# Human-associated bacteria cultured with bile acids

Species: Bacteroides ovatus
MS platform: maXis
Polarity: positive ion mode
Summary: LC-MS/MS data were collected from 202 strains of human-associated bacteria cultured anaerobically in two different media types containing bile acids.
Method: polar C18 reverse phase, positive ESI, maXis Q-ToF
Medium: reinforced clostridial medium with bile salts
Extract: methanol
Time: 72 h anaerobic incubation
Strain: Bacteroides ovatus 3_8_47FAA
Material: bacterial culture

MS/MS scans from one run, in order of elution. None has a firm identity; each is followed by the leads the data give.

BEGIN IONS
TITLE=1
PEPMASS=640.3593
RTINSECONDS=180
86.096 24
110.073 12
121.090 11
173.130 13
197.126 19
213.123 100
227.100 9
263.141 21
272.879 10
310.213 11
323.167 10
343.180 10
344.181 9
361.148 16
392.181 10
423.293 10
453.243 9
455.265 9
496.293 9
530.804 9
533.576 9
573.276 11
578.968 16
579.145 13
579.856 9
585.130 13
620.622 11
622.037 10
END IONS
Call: Low-mass fragments fit 86.096 C5H12N+. No confident formula. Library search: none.

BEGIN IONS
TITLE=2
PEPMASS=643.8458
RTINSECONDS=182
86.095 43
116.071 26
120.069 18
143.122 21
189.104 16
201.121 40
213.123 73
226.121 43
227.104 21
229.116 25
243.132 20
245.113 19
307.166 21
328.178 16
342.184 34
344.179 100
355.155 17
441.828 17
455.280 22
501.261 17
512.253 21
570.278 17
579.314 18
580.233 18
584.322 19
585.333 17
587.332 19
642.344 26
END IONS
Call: Low-mass fragments fit 116.071 C5H10NO2+, 86.095 C5H12N+. No confident formula. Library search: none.

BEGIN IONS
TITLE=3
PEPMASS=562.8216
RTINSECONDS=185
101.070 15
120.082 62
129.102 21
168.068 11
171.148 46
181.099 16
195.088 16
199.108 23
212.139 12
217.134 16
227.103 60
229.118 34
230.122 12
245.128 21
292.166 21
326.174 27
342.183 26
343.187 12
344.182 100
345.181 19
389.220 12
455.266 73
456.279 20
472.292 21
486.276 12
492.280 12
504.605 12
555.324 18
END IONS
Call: Low-mass fragments fit 120.082 C8H10N+, 101.070 C4H9N2O+. No confident formula. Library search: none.

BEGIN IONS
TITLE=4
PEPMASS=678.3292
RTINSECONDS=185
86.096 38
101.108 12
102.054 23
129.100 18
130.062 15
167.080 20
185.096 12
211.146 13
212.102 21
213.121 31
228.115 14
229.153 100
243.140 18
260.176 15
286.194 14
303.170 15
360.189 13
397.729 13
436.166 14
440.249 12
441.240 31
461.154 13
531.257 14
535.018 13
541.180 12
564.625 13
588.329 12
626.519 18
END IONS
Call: Low-mass fragments fit 102.054 C4H8NO2+, 101.108 C5H13N2+, 86.096 C5H12N+. No confident formula. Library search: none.

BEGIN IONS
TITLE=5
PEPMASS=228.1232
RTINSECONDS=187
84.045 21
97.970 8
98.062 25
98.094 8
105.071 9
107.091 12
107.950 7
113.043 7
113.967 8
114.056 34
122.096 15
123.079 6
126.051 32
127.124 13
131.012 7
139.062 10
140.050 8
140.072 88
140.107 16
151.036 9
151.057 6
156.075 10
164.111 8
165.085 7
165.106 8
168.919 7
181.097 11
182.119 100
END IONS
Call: Composition C11H18NO4+; not identified further. A better scan would help confirm this.

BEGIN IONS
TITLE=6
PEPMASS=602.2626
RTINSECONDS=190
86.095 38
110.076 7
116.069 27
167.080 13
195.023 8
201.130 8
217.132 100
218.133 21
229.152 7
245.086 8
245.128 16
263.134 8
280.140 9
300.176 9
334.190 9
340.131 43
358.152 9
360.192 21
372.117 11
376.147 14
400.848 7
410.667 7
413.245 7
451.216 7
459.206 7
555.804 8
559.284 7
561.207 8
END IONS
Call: Likely formula C29H39N5O7S ([M+H]+, ion C29H40N5O7S+). A better scan would help confirm this.
Candidates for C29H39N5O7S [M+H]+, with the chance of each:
- CSCCC(NC(=O)C1CCC(=O)N1)C(=O)N1CCCC1C(=O)NC(Cc1ccccc1)C(=O)N1CCCC1C(=O)O (in silico) 0.20
- none of these 0.80
Peak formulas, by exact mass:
- 372.117 C18H18N3O6+
- 263.134 C9H19N4O5+
- 245.128 C14H17N2O2+
- 217.132 C13H17N2O+
- 201.130 C11H21OS+

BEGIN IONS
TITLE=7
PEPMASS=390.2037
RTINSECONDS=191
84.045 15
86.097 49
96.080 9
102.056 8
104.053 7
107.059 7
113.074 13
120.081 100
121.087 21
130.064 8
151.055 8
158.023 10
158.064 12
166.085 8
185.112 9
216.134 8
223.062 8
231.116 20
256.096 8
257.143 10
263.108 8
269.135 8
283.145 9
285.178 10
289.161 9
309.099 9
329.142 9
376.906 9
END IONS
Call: Tentative composition C20H28N3O5+.
Candidates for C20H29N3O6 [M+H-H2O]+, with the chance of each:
- Glu-Phe-Leu, CC(C)CC(NC(=O)C(Cc1ccccc1)NC(=O)C(N)CCC(=O)O)C(=O)O 0.22
- Phe-Leu-Glu, CC(C)CC(NC(=O)C(N)Cc1ccccc1)C(=O)NC(CCC(=O)O)C(=O)O 0.08
- Glu-Phe-Ile, CCC(C)C(NC(=O)C(Cc1ccccc1)NC(=O)C(N)CCC(=O)O)C(=O)O 0.05
- Leu-Phe-Glu, CC(C)CC(N)C(=O)NC(Cc1ccccc1)C(=O)NC(CCC(=O)O)C(=O)O 0.04
- none of these 0.61
Peak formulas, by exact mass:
- 283.145 C17H19N2O2+
- 263.108 C18H15O2+
- 256.096 C15H14NO3+
- 231.116 C18H15+
- 216.134 C9H18N3O3+
- 166.085 C9H12NO2+
- 151.055 C12H7+
- 130.064 C9H8N+
- 120.081 C8H10N+
- 107.059 C6H7N2+
- 96.080 C6H10N+
- 86.097 C5H12N+
- 84.045 C4H6NO+

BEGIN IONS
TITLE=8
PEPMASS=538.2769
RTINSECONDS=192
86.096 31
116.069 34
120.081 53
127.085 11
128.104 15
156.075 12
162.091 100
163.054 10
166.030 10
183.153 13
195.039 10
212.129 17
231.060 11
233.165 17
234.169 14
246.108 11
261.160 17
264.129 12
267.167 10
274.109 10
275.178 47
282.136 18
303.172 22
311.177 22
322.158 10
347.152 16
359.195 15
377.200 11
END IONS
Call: Likely formula C26H39N3O9 ([M+H]+, ion C26H40N3O9+). A better scan would help confirm this.
Peak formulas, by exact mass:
- 359.195 C20H27N2O4+
- 322.158 C12H24N3O7+
- 275.178 C21H23+
- 261.160 C15H21N2O2+
- 246.108 C9H16N3O5+
- 234.169 C11H24NO4+
- 233.165 C14H21N2O+
- 231.060 C8H11N2O6+
- 212.129 C11H18NO3+
- 195.039 C8H7N2O4+
- 163.054 C13H7+
- 162.091 C10H12NO+
- 127.085 C6H11N2O+
- 120.081 C8H10N+
- 86.096 C5H12N+

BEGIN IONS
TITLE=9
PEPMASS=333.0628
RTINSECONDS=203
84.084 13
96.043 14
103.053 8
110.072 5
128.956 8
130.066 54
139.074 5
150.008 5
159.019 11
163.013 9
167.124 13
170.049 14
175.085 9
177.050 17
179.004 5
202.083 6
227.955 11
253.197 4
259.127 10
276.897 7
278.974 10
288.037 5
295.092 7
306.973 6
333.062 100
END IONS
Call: Tentatively Sulfadimethoxine, COc1cc(NS(=O)(=O)c2ccc(N)cc2)nc(OC)n1 (C12H14N4O4S, [M+Na]+). Likely class: Benzene and substituted derivatives. This ion alone may not settle the call.
Peak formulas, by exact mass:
- 333.062 precursor
- 175.085 C10H11N2O+
- 150.008 C4H5N3NaS+
- 139.074 C8H11O2+
- 130.066 C9H8N+
- 110.072 C5H8N3+
- 96.043 C5H6NO+

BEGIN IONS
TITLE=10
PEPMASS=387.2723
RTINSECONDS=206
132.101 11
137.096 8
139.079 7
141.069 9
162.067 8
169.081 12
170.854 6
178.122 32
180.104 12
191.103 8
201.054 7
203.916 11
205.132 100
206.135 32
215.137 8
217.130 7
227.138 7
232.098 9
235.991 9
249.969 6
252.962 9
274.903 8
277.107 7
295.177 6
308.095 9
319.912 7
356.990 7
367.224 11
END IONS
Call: Tentative composition C20H36N4NaO2+. A better scan would help confirm this.
Peak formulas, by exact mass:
- 217.130 C11H18N2NaO+
- 191.103 C10H16NaO2+
- 178.122 C11H16NO+
- 141.069 C11H9+
- 137.096 C9H13O+
- 132.101 C6H14NO2+

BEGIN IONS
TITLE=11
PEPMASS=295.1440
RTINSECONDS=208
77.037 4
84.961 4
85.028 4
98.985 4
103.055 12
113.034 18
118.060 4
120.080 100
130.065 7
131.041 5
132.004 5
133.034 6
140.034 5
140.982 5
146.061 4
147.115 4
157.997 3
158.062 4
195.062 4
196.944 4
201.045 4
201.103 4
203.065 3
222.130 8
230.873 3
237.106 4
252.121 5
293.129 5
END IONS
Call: Likely formula C18H18N2O2 ([M+H]+, ion C18H19N2O2+).
Peak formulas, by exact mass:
- 201.103 C12H13N2O+
- 130.065 C9H8N+
- 120.080 C8H10N+
- 113.034 C4H5N2O2+
- 103.055 C8H7+

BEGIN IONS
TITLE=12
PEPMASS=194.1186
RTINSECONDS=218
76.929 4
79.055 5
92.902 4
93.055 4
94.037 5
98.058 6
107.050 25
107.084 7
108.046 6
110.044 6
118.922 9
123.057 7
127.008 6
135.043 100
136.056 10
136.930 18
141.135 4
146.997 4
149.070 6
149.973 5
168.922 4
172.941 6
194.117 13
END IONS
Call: Tentative composition C11H16NO2+.
Peak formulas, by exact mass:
- 194.117 precursor
- 135.043 C8H7O2+
- 107.084 C8H11+
- 107.050 C7H7O+
- 79.055 C6H7+

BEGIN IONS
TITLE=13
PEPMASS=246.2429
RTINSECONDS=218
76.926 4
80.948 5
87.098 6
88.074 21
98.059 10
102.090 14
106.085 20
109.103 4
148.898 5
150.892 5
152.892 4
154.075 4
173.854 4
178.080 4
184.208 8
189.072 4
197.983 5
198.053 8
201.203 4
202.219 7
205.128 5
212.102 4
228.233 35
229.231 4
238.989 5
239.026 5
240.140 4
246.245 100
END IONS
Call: Losses from the precursor: H2O to 228.233. Low-mass fragments fit 106.085 C4H12NO2+. No confident formula. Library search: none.

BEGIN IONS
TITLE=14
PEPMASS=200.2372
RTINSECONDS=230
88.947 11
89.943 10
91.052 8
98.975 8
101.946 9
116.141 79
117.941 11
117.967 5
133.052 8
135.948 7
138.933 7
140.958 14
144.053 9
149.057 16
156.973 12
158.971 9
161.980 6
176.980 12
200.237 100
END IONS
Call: Tentative composition C13H30N+. A better scan would help confirm this. Some main peaks are unassigned, so the spectrum may be mixed.

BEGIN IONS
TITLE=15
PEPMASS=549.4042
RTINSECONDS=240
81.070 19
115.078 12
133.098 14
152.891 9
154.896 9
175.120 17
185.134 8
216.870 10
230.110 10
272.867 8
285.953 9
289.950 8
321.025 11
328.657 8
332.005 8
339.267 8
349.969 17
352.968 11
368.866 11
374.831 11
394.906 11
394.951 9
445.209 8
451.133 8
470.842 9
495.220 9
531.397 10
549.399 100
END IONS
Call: Tentative composition C30H53N4O5+. A better scan would help confirm this.

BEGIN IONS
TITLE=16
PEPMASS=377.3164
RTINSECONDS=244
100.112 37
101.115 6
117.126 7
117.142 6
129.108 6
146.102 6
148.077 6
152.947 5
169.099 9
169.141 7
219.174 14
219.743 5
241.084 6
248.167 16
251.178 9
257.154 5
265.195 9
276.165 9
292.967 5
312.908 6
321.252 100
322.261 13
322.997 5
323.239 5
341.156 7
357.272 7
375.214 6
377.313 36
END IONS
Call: Tentative composition C23H41N2O2+. A better scan would help confirm this.
Candidates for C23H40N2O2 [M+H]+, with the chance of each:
- CC(C)(C)c1cc(CCC(=O)NCCCCCCN)cc(C(C)(C)C)c1O 0.10
- none of these 0.90
Peak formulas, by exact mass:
- 377.313 precursor
- 321.252 C19H33N2O2+
- 219.174 C15H23O+
- 117.126 C7H17O+
- 100.112 C6H14N+

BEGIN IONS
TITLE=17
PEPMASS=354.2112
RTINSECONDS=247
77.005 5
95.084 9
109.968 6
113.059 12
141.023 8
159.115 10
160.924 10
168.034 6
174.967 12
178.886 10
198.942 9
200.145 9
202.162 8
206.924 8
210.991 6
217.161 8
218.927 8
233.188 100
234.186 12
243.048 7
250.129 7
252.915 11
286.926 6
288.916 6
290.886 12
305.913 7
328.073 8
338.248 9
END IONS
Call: Tentative composition C19H32NO3S+. A better scan would help confirm this.
Peak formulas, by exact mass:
- 234.186 C15H24NO+
- 233.188 C16H25O+
- 217.161 C12H25OS+
- 202.162 C11H24NS+
- 200.145 C11H22NS+
- 159.115 C12H15+
- 113.059 C6H9O2+
- 95.084 C7H11+
- 77.005 C2H5OS+

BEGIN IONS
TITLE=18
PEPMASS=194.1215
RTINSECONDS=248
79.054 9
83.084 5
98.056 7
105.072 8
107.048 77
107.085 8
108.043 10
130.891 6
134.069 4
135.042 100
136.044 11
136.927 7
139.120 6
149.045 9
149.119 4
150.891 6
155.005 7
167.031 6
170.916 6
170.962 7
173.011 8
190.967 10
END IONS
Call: No confident formula. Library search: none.

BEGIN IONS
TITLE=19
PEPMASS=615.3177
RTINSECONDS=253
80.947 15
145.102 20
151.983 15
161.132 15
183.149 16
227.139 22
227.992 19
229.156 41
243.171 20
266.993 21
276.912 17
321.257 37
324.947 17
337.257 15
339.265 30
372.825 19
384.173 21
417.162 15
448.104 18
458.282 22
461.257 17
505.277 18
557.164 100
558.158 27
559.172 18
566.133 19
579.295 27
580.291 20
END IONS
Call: Tentative composition C30H51N2O7S2+. A better scan would help confirm this.
Candidates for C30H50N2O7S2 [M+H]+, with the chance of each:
- CC(CCC(=O)NC(CSSCC(N)C(=O)O)C(=O)O)C1CCC2C3CCC4CC(O)CCC4(C)C3CC(O)C12C (in silico) 0.14
- none of these 0.86
Peak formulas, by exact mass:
- 579.295 C30H47N2O5S2+
- 461.257 C23H41O7S+
- 243.171 C12H23N2O3+
- 229.156 C16H21O+
- 227.139 C11H19N2O3+
- 183.149 C10H19N2O+
- 161.132 C12H17+
- 145.102 C11H13+
